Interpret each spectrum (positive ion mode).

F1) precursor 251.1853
57.034[15.2%] [C3H5O+],58.037[4.8%],59.049[100.0%] [C3H7O+],60.943[4.2%],67.019[4.2%],72.062[4.7%],117.091[7.7%] [C6H13O2+],151.189[4.8%],176.876[19.8%]
What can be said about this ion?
[M+H]+ of C12H26O5; best candidate, uncertain: Tetrapropylene glycol, CC(O)COC(C)COC(C)COC(C)CO. Class: Organooxygen compounds. tR 8.2 min. Energy setting: 35.
Possible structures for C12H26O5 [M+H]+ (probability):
  Tetrapropylene glycol, CC(O)COC(C)COC(C)COC(C)CO (53%)
  CC(O)COC(C)COCC(C)OCC(C)O (6%)
  1-[2-[2-(2-hydroxypropoxy)propoxy]propoxy]propan-2-ol, CC(O)COCC(C)OCC(C)OCC(C)O (5%)
  CC(O)COCC(C)OC(C)COCC(C)O (5%)
  3-[3-[3-(3-hydroxypropoxy)propoxy]propoxy]propan-1-ol, OCCCOCCCOCCCOCCCO (5%)
  other (26%)

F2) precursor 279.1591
57.070[28.6%] [C4H9+],59.049[40.6%] [C3H7O+],60.053[5.0%],68.952[2.6%],71.086[11.7%] [C5H11+],85.101[8.5%] [C6H13+],103.076[27.6%] [C5H11O2+],104.079[4.6%],116.153[2.9%],121.029[4.3%] [C7H5O2+],121.086[5.9%] [C5H13O3+],149.024[100.0%] [C8H5O3+],201.047[7.7%],219.058[19.6%]
What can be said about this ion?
C16H23O4+; most likely C16H22O4 as [M+H]+. No structure assigned. Class: Benzene and substituted derivatives. The spectrum may be mixed. tR 8.2 min. Energy setting: 35.
Possible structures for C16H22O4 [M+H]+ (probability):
  Octyl hydrogen phthalate, CCCCCCCCOC(=O)c1ccccc1C(=O)O (21%)
  Diisobutyl phthalate, CC(C)COC(=O)c1ccccc1C(=O)OCC(C)C (10%)
  Dibutyl phthalate, CCCCOC(=O)c1ccccc1C(=O)OCCCC (7%)
  other (62%)

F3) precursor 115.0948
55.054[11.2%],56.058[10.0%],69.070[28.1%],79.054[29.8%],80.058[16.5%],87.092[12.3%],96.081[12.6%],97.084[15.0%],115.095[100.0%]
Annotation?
[M+H]+ of C6H11NO; best candidate, uncertain: Caprolactam, OC1=NCCCCC1. The selected precursor is its M+1 isotope peak. The spectrum may be mixed. tR 8.2 min. Energy setting: 35.

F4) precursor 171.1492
55.054[20.3%] [C4H7+],68.903[11.1%],72.045[100.0%] [C3H6NO+ loss of C6H13N],89.071[45.5%] [C3H9N2O+ loss of C6H10],91.103[12.5%],94.930[28.6%],96.092[13.2%],102.892[11.2%],112.896[25.9%],122.158[11.0%],141.108[11.9%],171.150[48.5%] [C9H19N2O+ (precursor)]
What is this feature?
C9H19N2O+; most likely C9H18N2O as [M+H]+. No structure assigned. A better scan would help confirm this. tR 8.2 min. Energy setting: 35.
Possible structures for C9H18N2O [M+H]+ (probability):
  3-Cyclohexyl-1,1-dimethylurea, CN(C)C(=O)NC1CCCCC1 (35%)
  other (65%)

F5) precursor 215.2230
84.081[100.0%] [C5H10N+],112.112[17.3%] [C7H14N+],123.057[5.3%],127.123[12.8%] [C7H15N2+ loss of C4H12N2],129.139[10.9%] [C7H17N2+ loss of C4H10N2],215.223[8.1%] [C11H27N4+ (precursor)]
What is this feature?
C11H27N4+; most likely C11H26N4 as [M+H]+. No structure assigned. Class: Organonitrogen compounds. tR 8.2 min. Energy setting: 35.
Possible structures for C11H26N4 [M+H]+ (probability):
  C=NCCCNCCCCNCCCN (30%)
  1,4,8,12-tetrazacyclopentadecane, C1CNCCCNCCNCCCNC1 (7%)
  1,4,7,11-tetrazacyclopentadecane, C1CCNCCNCCNCCCNC1 (5%)
  other (58%)

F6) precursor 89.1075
71.050[2.2%],72.045[1.8%],72.081[100.0%] [C4H10N+ loss of NH3]
What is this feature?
C4H13N2+; most likely C4H12N2 as [M+H]+. No structure assigned. Class: Organonitrogen compounds. tR 8.2 min. Energy setting: 35.
Possible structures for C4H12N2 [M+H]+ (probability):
  Putrescine, NCCCCN (37%)
  1,1-Dimethylethylenediamine, CN(C)CCN (5%)
  N-Ethylethylenediamine, CCNCCN (3%)
  other (55%)

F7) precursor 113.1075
62.058[6.2%],84.081[7.0%] [C5H10N+ loss of CH3N],113.108[100.0%] [C6H13N2+ (precursor)]
Annotation?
The ion is C6H13N2+. A better scan would help confirm this. The spectrum may be mixed. tR 8.2 min. Energy setting: 35.
Possible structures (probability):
  2-ethyl-2-methyl-1,5-dihydroimidazole, CCC1(C)N=CCN1 as [M+H]+ (9%)
  N-acetylputrescine, CC(=O)NCCCCN as [M+H-H2O]+ (5%)
  1-N'-but-3-en-2-ylethene-1,1-diamine, C=CC(C)NC(=C)N as [M+H]+ (3%)
  other (83%)

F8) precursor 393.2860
56.969[4.2%],57.070[8.2%] [C4H9+],83.885[4.9%],94.930[5.5%],112.896[7.9%],176.876[10.2%],209.129[5.6%] [C11H17N2O2+],242.769[5.8%],296.042[5.0%],302.187[9.2%],376.260[100.0%] [C21H34N3O3+ loss of NH3],377.266[5.0%]
Which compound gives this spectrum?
[M+NH4]+ of C21H33N3O3; best candidate, uncertain: CC(C)(C)C(=O)Nc1cc(NC(=O)C(C)(C)C)cc(NC(=O)C(C)(C)C)c1. Class: Benzene and substituted derivatives. A better scan would help confirm this. tR 8.2 min. Energy setting: 35.
Possible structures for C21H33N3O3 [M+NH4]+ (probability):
  CC(C)(C)C(=O)Nc1cc(NC(=O)C(C)(C)C)cc(NC(=O)C(C)(C)C)c1 (55%)
  other (45%)

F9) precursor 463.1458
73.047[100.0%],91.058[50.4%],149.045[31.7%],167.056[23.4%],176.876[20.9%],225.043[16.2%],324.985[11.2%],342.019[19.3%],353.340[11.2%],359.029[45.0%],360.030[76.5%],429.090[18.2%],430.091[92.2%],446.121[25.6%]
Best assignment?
Reads as siloxane background ion. tR 8.2 min. Energy setting: 35.

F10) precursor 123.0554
80.050[62.9%] [C5H6N+ loss of HNCO],96.045[15.3%] [C5H6NO+ loss of HCN],123.056[100.0%] [C6H7N2O+ (precursor)]
What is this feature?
Tentatively Nicotinamide, NC(=O)c1cccnc1 or a related isomer (C6H6N2O, [M+H]+). Class: Pyridines and derivatives. tR 8.2 min. Energy setting: 35.
Possible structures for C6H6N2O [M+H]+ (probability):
  Nicotinamide, NC(=O)c1cccnc1 (44%)
  Isonicotinamide, NC(=O)c1ccncc1 (8%)
  other (48%)

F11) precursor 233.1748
55.070[5.0%],57.034[100.0%] [C3H5O+],59.049[35.9%] [C3H7O+],81.886[6.2%],158.930[5.8%],170.182[5.3%],217.771[6.0%]
Which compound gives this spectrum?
Tentative composition C12H25O4+. tR 8.2 min. Energy setting: 35.
Possible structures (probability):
  Tetrapropylene glycol, CC(O)COC(C)COC(C)COC(C)CO as [M+H-H2O]+ (5%)
  3-[3-(3-prop-2-enoxypropoxy)propoxy]propan-1-ol, C=CCOCCCOCCCOCCCO as [M+H]+ (4%)
  CC=COC(C)COCC(C)OCC(C)O as [M+H]+ (in silico) (3%)
  other (88%)

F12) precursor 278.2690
57.070[31.8%] [C4H9+],59.049[100.0%] [C3H7O+],67.086[1.9%],71.086[34.6%] [C5H11+],83.086[2.2%],85.102[24.1%] [C6H13+],96.125[1.7%],103.076[73.3%] [C5H11O2+],113.087[1.8%],121.086[14.2%] [C5H13O3+],149.024[9.6%],219.058[5.5%]
What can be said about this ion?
Tentatively 1-[2-(2-methoxyethoxy)ethoxy]decane, CCCCCCCCCCOCCOCCOC or a related isomer (C15H32O3, [M+NH4]+). Class: Organooxygen compounds. tR 8.2 min. Energy setting: 35.
Possible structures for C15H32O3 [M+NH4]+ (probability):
  1-[2-(2-methoxyethoxy)ethoxy]decane, CCCCCCCCCCOCCOCCOC (52%)
  2-(1-decoxypropan-2-yloxy)ethanol, CCCCCCCCCCOCC(C)OCCO (4%)
  other (44%)

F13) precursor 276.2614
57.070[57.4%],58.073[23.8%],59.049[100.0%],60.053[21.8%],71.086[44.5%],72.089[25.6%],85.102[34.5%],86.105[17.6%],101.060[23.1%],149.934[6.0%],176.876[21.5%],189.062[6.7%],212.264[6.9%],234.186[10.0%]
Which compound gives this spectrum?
C16H35O3+; most likely C16H34O3 as [M+H]+. No structure assigned. The selected precursor is its M+1 isotope peak. tR 8.2 min. Energy setting: 35.

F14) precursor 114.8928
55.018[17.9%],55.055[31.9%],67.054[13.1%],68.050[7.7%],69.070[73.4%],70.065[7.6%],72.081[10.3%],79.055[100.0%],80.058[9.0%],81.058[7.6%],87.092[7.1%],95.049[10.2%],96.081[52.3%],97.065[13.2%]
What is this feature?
Formula: undetermined. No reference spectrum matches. The spectrum may be mixed. tR 8.2 min. Energy setting: 35.

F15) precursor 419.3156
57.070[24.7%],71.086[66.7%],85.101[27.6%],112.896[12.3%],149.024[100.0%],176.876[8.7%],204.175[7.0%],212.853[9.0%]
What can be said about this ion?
Ranked ion formulas (unconfirmed): C26H43O4+ (70% of fragment height). Under C26H43O4+: main product ions: 149.024 C8H5O3+, 85.101 C6H13+, 71.086 C5H11+, 57.070 C4H9+. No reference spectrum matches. tR 8.2 min. Energy setting: 35.

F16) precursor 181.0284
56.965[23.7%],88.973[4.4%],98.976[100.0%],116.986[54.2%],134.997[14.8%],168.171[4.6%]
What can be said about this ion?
Reads as inorganic or metal-containing ion. tR 8.2 min. Energy setting: 35.

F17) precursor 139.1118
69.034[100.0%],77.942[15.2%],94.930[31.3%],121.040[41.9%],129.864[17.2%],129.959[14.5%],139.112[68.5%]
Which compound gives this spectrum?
C9H15O+; most likely C9H14O as [M+H]+. No structure assigned. The spectrum may be mixed. tR 8.2 min. Energy setting: 35.

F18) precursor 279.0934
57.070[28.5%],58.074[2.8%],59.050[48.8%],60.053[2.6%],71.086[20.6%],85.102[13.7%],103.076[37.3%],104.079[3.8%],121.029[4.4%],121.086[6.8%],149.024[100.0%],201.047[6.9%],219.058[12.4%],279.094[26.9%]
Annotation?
Tentative composition C18H16OP+. Some main peaks are unassigned, so the spectrum may be mixed. The spectrum may be mixed. tR 8.3 min. Energy setting: 35.

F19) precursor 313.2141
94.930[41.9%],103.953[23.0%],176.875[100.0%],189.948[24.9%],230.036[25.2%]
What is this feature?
The ion is C16H34KO3+. Another ion of the same compound would help confirm this. Some main peaks are unassigned, so the spectrum may be mixed. tR 8.3 min. Energy setting: 35.

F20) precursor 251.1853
57.034[16.9%] [C3H5O+],58.910[5.0%],59.049[100.0%] [C3H7O+],69.914[4.4%],82.092[4.9%],94.930[10.5%],176.876[17.6%]
Identity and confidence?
[M+H]+ of C12H26O5; best candidate, uncertain: Tetrapropylene glycol, CC(O)COC(C)COC(C)COC(C)CO. Class: Organooxygen compounds. tR 8.3 min. Energy setting: 35.
Possible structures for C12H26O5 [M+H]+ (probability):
  Tetrapropylene glycol, CC(O)COC(C)COC(C)COC(C)CO (52%)
  CC(O)COC(C)COCC(C)OCC(C)O (6%)
  1-[2-[2-(2-hydroxypropoxy)propoxy]propoxy]propan-2-ol, CC(O)COCC(C)OCC(C)OCC(C)O (5%)
  CC(O)COCC(C)OC(C)COCC(C)O (5%)
  3-[3-[3-(3-hydroxypropoxy)propoxy]propoxy]propan-1-ol, OCCCOCCCOCCCOCCCO (5%)
  other (27%)

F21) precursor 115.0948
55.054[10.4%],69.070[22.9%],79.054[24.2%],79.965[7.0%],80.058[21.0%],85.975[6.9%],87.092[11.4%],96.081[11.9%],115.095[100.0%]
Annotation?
[M+H]+ of C6H11NO; best candidate, uncertain: Caprolactam, OC1=NCCCCC1. The selected precursor is its M+1 isotope peak. The spectrum may be mixed. tR 8.3 min. Energy setting: 35.

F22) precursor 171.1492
55.054[18.2%] [C4H7+],72.045[100.0%] [C3H6NO+ loss of C6H13N],83.086[20.9%] [C6H11+ loss of C3H8N2O],89.071[58.4%] [C3H9N2O+ loss of C6H10],94.930[31.7%],96.928[16.6%],107.950[15.1%],112.896[37.6%],130.872[13.3%],138.951[14.4%],171.150[51.8%] [C9H19N2O+ (precursor)]
Best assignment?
[M+H]+ of C9H18N2O; best candidate, uncertain: 3-Cyclohexyl-1,1-dimethylurea, CN(C)C(=O)NC1CCCCC1. tR 8.3 min. Energy setting: 35.
Possible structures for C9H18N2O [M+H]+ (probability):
  3-Cyclohexyl-1,1-dimethylurea, CN(C)C(=O)NC1CCCCC1 (60%)
  N,N,4,4,6-pentamethyl-5,6-dihydro-1,3-oxazin-2-amine, CC1CC(C)(C)N=C(N(C)C)O1 (5%)
  other (35%)

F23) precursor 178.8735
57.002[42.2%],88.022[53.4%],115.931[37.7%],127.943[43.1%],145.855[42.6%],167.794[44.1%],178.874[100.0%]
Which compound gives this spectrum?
Reads as inorganic or metal-containing ion. tR 8.3 min. Energy setting: 35.

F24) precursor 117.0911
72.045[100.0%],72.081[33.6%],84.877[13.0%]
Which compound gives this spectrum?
C6H13O2+; most likely C6H12O2 as [M+H]+. No structure assigned. Some main peaks are unassigned, so the spectrum may be mixed. tR 8.3 min. Energy setting: 35.

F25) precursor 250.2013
57.034[100.0%] [C3H5O+],59.050[35.7%] [C3H7O+],71.898[5.4%],94.930[7.4%],115.076[7.6%] [C6H11O2+],116.947[5.5%],141.935[5.7%],157.123[14.9%] [C9H17O2+ loss of C3H11NO2],176.876[12.7%],240.123[6.3%]
Which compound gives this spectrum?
Tentative composition C12H28NO4+. tR 8.3 min. Energy setting: 35.
Possible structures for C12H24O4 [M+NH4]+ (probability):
  C=CCOCC(C)OCC(C)OCC(C)O (31%)
  2-[2-(2-prop-2-enoxypropoxy)propoxy]propan-1-ol, C=CCOC(C)COC(C)COC(C)CO (5%)
  other (64%)

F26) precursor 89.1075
56.986[1.7%],72.044[2.0%],72.081[100.0%] [C4H10N+ loss of NH3]
Which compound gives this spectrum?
C4H13N2+; most likely C4H12N2 as [M+H]+. No structure assigned. Class: Organonitrogen compounds. tR 8.3 min. Energy setting: 35.
Possible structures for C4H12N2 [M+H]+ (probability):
  Putrescine, NCCCCN (30%)
  other (70%)

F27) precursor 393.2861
57.070[5.1%] [C4H9+],73.085[4.1%],106.122[3.8%],112.896[8.1%],160.903[4.1%],176.876[5.9%],245.304[3.7%],286.815[3.4%],288.128[3.3%],292.202[3.7%],302.187[8.1%],344.785[3.5%],366.664[3.6%],376.261[100.0%] [C21H34N3O3+ loss of NH3]
Which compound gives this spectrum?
[M+NH4]+ of C21H33N3O3; best candidate, uncertain: CC(C)(C)C(=O)Nc1cc(NC(=O)C(C)(C)C)cc(NC(=O)C(C)(C)C)c1. Class: Benzene and substituted derivatives. A better scan would help confirm this. tR 8.3 min. Energy setting: 35.
Possible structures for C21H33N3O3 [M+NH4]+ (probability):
  CC(C)(C)C(=O)Nc1cc(NC(=O)C(C)(C)C)cc(NC(=O)C(C)(C)C)c1 (55%)
  other (45%)

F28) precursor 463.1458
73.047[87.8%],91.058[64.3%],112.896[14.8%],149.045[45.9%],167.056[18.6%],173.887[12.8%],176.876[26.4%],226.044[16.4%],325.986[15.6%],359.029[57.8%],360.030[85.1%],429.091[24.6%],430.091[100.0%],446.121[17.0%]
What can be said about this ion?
Reads as siloxane background ion. tR 8.3 min. Energy setting: 35.

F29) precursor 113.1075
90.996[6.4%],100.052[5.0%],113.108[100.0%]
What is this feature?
The ion is C6H13N2+. A better scan would help confirm this. The spectrum may be mixed. tR 8.3 min. Energy setting: 35.

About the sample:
Organism or sample type: Vibrio cholerae
MS platform: Thermo Fusion Orbitrap
Method: hilic pos
Strain: N16961 background
Material: bacterial cells
Genotype: wild type
Run details: sample source: Bacterial origin
Study: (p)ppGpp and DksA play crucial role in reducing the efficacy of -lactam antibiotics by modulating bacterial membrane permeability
